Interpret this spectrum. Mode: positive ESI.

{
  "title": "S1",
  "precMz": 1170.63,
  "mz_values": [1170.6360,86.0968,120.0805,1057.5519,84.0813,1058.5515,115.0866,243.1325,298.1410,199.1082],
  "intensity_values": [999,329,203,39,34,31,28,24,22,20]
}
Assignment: Fragments with one fitting formula: 120.0805 C8H10N+, 115.0866 C5H11N2O+, 86.0968 C5H12N+, 84.0813 C5H10N+. RT 11.8 min.

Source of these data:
Species: Nostoc punctiforme
Instrument: Q Exactive
Study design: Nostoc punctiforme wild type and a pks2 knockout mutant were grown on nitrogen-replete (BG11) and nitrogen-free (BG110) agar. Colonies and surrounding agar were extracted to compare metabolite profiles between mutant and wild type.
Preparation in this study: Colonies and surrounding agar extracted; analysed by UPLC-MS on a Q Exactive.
Run details: strain: ATCC 29133 (PCC 73102); extract: agar surrounding colonies; genotype: pks2 knockout
Project: Nostoc punctiforme ATCC 29133
